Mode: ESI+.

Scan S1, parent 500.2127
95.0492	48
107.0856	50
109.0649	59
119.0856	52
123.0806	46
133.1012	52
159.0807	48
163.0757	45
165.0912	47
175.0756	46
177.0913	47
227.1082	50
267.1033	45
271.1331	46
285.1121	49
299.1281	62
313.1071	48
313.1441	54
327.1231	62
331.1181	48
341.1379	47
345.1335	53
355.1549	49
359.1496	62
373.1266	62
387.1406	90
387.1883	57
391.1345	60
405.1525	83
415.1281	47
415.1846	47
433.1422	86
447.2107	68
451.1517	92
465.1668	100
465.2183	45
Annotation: Tentative composition C23H34NO11+. Retention time: 6.7 min.
Peak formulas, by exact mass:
95.0492 C6H7O+
107.0856 C8H11+
109.0649 C7H9O+
119.0856 C9H11+
123.0806 C8H11O+
133.1012 C10H13+
159.0807 C11H11O+
163.0757 C10H11O2+
165.0912 C10H13O2+
175.0756 C11H11O2+
177.0913 C11H13O2+
271.1331 C17H19O3+
341.1379 C20H21O5+
355.1549 C21H23O5+
359.1496 C20H23O6+
387.1883 C18H29NO8+•
415.1846 C19H29NO9+•
447.2107 C20H33NO10+•

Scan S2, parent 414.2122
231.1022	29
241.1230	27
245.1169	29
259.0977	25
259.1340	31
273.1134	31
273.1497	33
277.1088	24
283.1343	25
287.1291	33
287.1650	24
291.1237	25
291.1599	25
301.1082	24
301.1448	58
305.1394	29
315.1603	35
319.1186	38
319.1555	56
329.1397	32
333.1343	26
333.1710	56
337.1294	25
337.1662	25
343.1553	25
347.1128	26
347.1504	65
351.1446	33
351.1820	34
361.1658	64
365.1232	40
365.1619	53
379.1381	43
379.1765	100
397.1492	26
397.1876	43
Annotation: C20H32NO8+; most likely C20H28O8 as [M+NH4]+. No structure assigned. Retention time: 6.7 min.

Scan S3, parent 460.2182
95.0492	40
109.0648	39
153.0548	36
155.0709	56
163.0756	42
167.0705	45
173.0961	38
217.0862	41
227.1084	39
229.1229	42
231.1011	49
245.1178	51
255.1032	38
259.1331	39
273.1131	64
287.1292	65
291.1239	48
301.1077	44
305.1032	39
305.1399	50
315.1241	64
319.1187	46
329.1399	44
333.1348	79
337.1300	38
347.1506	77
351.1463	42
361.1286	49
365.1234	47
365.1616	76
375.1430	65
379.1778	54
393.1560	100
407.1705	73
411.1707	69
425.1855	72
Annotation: C21H34NO10+; most likely C21H30O10 as [M+NH4]+. No structure assigned. Retention time: 6.7 min.

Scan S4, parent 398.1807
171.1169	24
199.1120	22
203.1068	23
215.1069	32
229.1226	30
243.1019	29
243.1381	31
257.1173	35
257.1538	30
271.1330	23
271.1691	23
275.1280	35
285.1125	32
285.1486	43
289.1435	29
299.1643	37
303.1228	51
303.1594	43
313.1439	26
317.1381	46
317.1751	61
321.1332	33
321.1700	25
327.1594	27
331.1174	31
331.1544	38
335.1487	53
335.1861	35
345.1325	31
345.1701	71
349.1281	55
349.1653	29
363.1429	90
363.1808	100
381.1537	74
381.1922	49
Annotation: C19H28NO8+; most likely C19H24O8 as [M+NH4]+. No structure assigned. Retention time: 6.8 min.
Peak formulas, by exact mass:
171.1169 C13H15+
199.1120 C14H15O+
203.1068 C13H15O2+
215.1069 C14H15O2+
229.1226 C15H17O2+
243.1381 C16H19O2+
257.1173 C16H17O3+
257.1538 C17H21O2+
271.1330 C17H19O3+
271.1691 C18H23O2+
275.1280 C16H19O4+
285.1125 C17H17O4+
285.1486 C18H21O3+
289.1435 C17H21O4+
303.1228 C17H19O5+
303.1594 C18H23O4+
317.1381 C18H21O5+
321.1332 C17H21O6+
321.1700 C18H25O5+
331.1174 C18H19O6+
335.1487 C18H23O6+
345.1325 C19H21O6+
349.1281 C18H21O7+
381.1537 C19H25O8+

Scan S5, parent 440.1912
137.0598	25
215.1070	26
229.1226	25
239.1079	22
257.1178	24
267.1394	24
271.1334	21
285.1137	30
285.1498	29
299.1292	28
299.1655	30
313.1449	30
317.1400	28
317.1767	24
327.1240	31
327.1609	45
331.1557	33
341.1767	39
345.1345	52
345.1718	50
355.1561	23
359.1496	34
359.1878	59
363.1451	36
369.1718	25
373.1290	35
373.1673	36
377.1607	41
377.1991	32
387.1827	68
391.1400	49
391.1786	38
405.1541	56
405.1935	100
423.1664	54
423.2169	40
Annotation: C21H30NO9+; most likely C21H26O9 as [M+NH4]+. No structure assigned. Retention time: 6.8 min.

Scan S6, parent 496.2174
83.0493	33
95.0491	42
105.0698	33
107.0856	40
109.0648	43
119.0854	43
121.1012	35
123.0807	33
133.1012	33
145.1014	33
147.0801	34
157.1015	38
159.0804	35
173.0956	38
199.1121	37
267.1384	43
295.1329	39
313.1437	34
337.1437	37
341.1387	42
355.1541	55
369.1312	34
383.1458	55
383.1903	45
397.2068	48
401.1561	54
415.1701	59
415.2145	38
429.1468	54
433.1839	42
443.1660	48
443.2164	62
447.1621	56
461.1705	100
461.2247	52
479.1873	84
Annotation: Composition C24H34NO10+; not identified further. Retention time: 6.9 min.
Peak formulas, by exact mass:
83.0493 C5H7O+
95.0491 C6H7O+
105.0698 C8H9+
107.0856 C8H11+
109.0648 C7H9O+
119.0854 C9H11+
121.1012 C9H13+
123.0807 C8H11O+
133.1012 C10H13+
145.1014 C11H13+
147.0801 C10H11O+
157.1015 C12H13+
159.0804 C11H11O+
173.0956 C12H13O+
199.1121 C14H15O+
267.1384 C18H19O2+
313.1437 C19H21O4+
337.1437 C21H21O4+
355.1541 C21H23O5+
443.2164 C21H33NO9+•

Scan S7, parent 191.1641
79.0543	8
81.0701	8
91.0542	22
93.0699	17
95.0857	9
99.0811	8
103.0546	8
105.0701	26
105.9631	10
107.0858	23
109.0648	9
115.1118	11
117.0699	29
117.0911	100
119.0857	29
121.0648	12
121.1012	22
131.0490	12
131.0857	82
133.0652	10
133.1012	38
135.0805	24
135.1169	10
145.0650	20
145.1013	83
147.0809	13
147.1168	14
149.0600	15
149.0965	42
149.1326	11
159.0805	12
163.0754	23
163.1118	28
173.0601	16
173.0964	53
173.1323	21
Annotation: C10H23O3+; most likely C10H22O3 as [M+H]+. No structure assigned. Retention time: 6.9 min.

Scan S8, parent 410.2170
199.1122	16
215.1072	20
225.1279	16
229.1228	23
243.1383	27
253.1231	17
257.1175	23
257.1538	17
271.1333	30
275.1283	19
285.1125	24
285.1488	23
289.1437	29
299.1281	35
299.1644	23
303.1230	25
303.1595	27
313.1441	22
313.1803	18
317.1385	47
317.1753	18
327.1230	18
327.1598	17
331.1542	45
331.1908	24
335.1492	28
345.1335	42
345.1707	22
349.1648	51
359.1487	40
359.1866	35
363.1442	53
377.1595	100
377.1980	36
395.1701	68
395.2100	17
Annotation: C21H32NO7+; most likely C21H28O7 as [M+NH4]+. No structure assigned. A better scan would help confirm this. Retention time: 6.9 min.
Peak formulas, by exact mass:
199.1122 C14H15O+
215.1072 C14H15O2+
225.1279 C16H17O+
229.1228 C15H17O2+
243.1383 C16H19O2+
257.1538 C17H21O2+
275.1283 C16H19O4+
285.1488 C18H21O3+
289.1437 C17H21O4+
299.1281 C18H19O4+
299.1644 C19H23O3+
303.1595 C18H23O4+
313.1441 C19H21O4+
313.1803 C20H25O3+
317.1385 C18H21O5+
317.1753 C19H25O4+
327.1598 C20H23O4+
331.1542 C19H23O5+
331.1908 C20H27O4+
335.1492 C18H23O6+
345.1707 C20H25O5+
349.1648 C19H25O6+

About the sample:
Source given for the study: environmental samples
Mass spectrometer: Q Exactive
Study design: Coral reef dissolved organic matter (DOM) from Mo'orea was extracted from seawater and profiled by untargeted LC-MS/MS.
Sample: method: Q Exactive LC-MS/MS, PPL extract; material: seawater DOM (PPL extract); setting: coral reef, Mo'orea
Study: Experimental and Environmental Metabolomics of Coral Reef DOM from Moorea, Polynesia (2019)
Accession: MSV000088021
